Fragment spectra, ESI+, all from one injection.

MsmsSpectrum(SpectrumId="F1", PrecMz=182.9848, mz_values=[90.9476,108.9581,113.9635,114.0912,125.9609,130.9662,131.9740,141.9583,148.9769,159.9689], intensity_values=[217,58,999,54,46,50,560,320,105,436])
Likely iron adduct ion: FeC5H7N2O2+. RT 1.8 min.

MsmsSpectrum(SpectrumId="F2", PrecMz=288.1907, Z="1+", mz_values=[86.0963,125.0151,130.0862,132.1019,185.1645,197.1282,226.8933,243.1330,256.1088,264.8714], intensity_values=[999,450,138,547,463,336,343,309,484,261], assignment=["C5H12N+","","C6H12NO2+","C6H14NO2+","C10H21N2O+","C10H17N2O2+ (C3H9NO2 lost)","","C11H19N2O4+ (C2H7N lost)","",""])
Ion formula probably C13H26N3O4+. This scan alone may not settle the call. RT 1.9 min.
Ranked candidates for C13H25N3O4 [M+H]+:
  Gly-Val-Ile, CCC(C)C(NC(=O)C(NC(=O)CN)C(C)C)C(=O)O (12%)
  CCC(C)C(NC(=O)C(CC(C)C)NC(N)=O)C(=O)O (5%)
  Gly-Ile-Val, CCC(C)C(NC(=O)CN)C(=O)NC(C(=O)O)C(C)C (3%)
  Val-Gly-Ile, CCC(C)C(NC(=O)CNC(=O)C(N)C(C)C)C(=O)O (3%)
  none of these (77%)

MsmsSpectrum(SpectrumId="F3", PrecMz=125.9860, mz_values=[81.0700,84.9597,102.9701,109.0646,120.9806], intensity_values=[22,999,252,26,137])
Likely calcium adduct ion: CaC3H4NO2+. RT 1.9 min.

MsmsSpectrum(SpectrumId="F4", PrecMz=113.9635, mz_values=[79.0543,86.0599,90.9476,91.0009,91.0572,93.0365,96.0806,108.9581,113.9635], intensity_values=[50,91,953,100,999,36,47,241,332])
Unknown. RT 1.9 min.

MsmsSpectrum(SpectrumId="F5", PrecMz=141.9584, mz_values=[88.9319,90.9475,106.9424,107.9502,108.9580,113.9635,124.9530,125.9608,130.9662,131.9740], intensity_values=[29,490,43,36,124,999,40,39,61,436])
Reads as inorganic or metal-containing ion. RT 1.9 min.

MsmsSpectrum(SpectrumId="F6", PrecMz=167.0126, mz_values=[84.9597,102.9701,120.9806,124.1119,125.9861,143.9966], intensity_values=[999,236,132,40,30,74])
Reads as inorganic or metal-containing ion. RT 1.9 min.

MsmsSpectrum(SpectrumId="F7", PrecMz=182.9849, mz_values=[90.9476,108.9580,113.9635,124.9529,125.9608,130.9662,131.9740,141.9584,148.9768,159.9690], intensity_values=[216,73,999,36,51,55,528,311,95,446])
Likely iron adduct ion: FeC5H7N2O2+. RT 1.9 min.

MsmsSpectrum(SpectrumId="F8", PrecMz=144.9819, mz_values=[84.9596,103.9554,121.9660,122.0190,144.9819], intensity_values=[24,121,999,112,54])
Reads as inorganic or metal-containing ion. RT 2.0 min.

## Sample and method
Source: Homo sapiens
Instrument: Q Exactive
Study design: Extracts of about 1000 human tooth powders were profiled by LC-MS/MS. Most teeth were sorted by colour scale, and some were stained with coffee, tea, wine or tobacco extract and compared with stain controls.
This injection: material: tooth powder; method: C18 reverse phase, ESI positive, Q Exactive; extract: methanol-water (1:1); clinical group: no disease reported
Study: phase2 1000 teeth
Tags: Teeth, Stains
